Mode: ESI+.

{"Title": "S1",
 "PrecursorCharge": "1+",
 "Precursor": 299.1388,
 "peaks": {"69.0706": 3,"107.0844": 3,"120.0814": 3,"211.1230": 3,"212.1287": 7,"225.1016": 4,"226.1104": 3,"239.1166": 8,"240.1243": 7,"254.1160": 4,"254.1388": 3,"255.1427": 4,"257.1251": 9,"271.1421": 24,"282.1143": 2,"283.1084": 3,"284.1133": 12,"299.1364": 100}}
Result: Precursor loses CO to 271.1421, CH3NO to 254.1160, C2H4O2 to 239.1166. C17H19N2O3+; most likely C17H18N2O3 as [M+H]+. No structure assigned.

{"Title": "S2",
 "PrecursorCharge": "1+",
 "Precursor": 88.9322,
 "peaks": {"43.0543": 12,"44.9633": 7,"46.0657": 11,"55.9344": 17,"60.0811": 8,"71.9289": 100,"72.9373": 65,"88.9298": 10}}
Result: Likely inorganic or metal-containing ion.

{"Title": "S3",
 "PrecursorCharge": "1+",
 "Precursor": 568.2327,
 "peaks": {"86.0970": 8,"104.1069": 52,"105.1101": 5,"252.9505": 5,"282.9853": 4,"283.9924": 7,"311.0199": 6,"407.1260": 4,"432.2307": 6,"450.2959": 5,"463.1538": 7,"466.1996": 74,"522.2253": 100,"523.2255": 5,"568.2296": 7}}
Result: Precursor loses CH2O2 to 522.2253. Low-mass fragments fit 104.1069 C5H14NO+, 86.0970 C5H12N+. Formula candidates: C26H38N3O9S+ 0.22. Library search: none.

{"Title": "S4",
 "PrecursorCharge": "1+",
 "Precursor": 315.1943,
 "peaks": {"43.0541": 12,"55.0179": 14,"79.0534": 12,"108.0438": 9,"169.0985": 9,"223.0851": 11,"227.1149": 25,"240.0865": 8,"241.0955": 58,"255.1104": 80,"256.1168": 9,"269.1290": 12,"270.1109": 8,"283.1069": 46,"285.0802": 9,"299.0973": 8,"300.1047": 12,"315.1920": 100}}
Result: Low-mass fragments fit 55.0179 C3H3O+, 43.0541 C3H7+. No formula scored well. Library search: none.

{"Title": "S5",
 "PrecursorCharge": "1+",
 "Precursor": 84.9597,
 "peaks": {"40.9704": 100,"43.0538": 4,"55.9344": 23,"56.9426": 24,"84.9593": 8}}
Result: Likely inorganic or metal-containing ion.

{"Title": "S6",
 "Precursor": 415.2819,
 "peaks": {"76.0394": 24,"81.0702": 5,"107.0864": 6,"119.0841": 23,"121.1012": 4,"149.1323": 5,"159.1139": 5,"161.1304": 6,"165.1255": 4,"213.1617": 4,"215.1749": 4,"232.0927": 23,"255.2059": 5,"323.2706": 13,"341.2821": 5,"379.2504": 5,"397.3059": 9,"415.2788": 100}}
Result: Precursor loses C2H2O3 to 341.2821. Ion formula probably C24H40NaO4+.

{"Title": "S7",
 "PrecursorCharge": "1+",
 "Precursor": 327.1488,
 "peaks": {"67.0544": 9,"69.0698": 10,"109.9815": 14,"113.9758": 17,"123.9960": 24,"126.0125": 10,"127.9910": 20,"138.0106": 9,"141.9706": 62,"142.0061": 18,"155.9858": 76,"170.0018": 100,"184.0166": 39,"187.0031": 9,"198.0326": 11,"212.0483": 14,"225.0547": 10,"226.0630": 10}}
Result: Reads as iron adduct ion (FeC15H29NO3+).

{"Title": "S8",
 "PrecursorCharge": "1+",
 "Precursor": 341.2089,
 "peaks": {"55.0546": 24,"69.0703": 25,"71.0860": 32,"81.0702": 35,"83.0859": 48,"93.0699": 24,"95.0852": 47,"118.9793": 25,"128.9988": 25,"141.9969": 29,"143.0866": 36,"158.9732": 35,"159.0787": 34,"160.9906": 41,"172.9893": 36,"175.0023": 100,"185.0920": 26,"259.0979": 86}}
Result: Low-mass fragments fit 95.0852 C7H11+, 83.0859 C6H11+, 81.0702 C6H9+. No formula scored well. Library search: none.

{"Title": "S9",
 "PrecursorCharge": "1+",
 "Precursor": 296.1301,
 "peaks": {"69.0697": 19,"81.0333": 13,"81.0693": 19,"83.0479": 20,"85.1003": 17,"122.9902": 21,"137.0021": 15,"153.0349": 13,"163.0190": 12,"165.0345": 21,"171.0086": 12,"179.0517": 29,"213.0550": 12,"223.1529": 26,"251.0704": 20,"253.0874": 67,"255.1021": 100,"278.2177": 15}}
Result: Reads as iron adduct ion (FeC14H26NO2+).

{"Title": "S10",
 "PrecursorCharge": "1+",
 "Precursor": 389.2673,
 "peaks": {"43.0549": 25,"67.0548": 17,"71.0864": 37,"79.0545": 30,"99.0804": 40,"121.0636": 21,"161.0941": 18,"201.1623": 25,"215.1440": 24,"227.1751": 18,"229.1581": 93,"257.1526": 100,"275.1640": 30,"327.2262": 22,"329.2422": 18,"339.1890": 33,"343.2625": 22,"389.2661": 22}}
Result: Precursor loses CH2O2 to 343.2625. C24H37O4+; most likely C24H36O4 as [M+H]+. No structure assigned.

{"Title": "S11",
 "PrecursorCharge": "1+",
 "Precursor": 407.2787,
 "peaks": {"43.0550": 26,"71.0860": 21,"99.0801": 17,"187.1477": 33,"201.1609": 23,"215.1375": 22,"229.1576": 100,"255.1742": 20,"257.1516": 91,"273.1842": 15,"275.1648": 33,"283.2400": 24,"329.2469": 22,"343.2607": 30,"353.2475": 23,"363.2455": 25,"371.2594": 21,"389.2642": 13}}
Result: Precursor loses 3 H2O to 353.2475, CH2O2 + H2O to 343.2607. C24H39O5+; most likely C24H38O5 as [M+H]+. No structure assigned.

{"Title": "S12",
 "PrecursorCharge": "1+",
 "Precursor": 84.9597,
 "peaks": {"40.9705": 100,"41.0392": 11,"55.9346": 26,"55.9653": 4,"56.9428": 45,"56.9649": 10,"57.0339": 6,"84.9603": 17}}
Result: Likely inorganic or metal-containing ion.

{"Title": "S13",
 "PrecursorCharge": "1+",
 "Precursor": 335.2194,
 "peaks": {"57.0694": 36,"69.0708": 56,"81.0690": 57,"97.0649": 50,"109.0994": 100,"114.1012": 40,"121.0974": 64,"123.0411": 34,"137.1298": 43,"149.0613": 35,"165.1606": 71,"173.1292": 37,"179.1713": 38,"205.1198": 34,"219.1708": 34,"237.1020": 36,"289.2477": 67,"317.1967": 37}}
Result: Low-mass fragments fit 114.1012 C5H12N3+, 69.0708 C5H9+, 57.0694 C4H9+. No formula scored well. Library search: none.

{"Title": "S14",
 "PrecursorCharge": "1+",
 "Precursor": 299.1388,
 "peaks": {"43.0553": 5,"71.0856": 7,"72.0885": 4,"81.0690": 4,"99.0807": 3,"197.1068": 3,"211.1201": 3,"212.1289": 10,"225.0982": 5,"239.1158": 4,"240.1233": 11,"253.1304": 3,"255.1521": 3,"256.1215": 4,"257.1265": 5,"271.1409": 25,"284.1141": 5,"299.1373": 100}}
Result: Precursor loses C2H2O to 257.1265, C2H4O2 to 239.1158. C17H19N2O3+; most likely C17H18N2O3 as [M+H]+. No structure assigned.

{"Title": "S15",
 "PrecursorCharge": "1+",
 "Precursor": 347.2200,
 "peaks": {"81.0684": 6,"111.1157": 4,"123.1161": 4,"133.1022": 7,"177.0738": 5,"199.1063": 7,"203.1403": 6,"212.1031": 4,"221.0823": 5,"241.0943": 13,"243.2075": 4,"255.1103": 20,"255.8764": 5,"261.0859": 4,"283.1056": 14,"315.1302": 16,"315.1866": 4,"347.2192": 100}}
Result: Low-mass fragments fit 123.1161 C9H15+, 111.1157 C8H15+. No formula scored well. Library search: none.

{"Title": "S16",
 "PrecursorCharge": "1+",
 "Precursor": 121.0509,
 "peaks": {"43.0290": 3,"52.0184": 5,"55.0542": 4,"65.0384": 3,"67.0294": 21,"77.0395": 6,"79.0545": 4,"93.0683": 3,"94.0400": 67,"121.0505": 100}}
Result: Precursor loses HCN to 94.0400. [M+H]+ of C5H4N4, probably Purine, c1ncc2nc[nH]c2n1.
Chance of each structure for C5H4N4 [M+H]+: Purine, c1ncc2nc[nH]c2n1 (84%); not listed (16%)

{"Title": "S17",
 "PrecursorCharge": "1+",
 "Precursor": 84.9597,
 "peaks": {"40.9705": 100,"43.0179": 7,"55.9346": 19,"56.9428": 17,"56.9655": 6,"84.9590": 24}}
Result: Likely inorganic or metal-containing ion.

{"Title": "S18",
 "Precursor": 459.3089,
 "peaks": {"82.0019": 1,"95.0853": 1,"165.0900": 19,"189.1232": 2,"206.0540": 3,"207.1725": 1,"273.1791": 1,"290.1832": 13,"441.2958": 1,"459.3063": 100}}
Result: Low-mass fragments fit 95.0853 C7H11+. Formula candidates: C23H43N2O7+ 0.09. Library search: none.

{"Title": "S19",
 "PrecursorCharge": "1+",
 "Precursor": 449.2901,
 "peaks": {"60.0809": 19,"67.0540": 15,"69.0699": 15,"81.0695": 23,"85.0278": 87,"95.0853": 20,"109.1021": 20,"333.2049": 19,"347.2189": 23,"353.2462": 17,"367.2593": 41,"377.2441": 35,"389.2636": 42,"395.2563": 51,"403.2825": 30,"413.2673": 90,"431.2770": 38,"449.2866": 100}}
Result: Precursor loses H2O to 431.2770, 2 H2O to 413.2673, CH2O2 to 403.2825, 3 H2O to 395.2563. Low-mass fragments fit 109.1021 C8H13+, 85.0278 C4H5O2+, 81.0695 C6H9+. No formula scored well. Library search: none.

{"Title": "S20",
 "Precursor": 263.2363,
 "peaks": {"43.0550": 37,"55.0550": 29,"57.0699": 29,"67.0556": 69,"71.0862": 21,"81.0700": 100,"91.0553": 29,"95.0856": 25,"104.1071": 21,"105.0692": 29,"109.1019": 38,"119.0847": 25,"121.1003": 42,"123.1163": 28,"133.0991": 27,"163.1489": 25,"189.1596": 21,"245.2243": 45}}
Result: Precursor loses H2O to 245.2243. Composition C18H31O+; not identified further.

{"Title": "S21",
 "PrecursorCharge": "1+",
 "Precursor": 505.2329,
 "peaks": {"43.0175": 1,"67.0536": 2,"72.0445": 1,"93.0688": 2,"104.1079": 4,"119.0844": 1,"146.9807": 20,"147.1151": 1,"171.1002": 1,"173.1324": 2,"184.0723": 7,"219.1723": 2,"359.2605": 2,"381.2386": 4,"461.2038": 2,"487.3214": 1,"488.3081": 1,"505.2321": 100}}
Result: Low-mass fragments fit 173.1324 C13H17+, 104.1079 C5H14NO+, 72.0445 C3H6NO+. No formula scored well. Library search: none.

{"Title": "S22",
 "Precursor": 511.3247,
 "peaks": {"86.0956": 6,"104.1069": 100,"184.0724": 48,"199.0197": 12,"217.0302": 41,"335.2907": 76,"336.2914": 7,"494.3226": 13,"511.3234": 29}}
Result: Precursor loses C6H8O6 to 335.2907. Low-mass fragments fit 104.1069 C5H14NO+, 86.0956 C5H12N+. No formula scored well. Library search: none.

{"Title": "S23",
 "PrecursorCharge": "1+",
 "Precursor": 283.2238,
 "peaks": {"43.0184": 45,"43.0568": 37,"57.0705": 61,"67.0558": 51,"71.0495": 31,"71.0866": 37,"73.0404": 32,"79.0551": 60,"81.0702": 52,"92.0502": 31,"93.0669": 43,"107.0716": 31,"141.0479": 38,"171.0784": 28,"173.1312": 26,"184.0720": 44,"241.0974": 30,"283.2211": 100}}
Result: Low-mass fragments fit 81.0702 C6H9+, 79.0551 C6H7+, 57.0705 C4H9+. No formula scored well. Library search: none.

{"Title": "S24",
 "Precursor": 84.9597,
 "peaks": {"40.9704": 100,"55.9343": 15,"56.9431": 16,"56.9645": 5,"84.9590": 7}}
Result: Likely inorganic or metal-containing ion.

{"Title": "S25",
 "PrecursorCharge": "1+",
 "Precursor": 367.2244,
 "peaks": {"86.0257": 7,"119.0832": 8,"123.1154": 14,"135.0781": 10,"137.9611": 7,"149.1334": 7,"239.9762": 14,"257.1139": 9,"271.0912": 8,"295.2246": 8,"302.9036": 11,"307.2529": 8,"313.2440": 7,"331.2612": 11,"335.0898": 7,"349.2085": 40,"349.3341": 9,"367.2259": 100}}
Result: Low-mass fragments fit 149.1334 C11H17+. No formula scored well. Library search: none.

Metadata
Sample origin: Homo sapiens
Instrument: 6545 Q-TOF LC/MS
Study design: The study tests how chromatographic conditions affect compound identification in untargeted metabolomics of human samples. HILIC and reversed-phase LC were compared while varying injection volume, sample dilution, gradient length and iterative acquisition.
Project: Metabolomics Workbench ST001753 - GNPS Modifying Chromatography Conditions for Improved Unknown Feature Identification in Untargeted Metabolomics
Keywords: GNPS
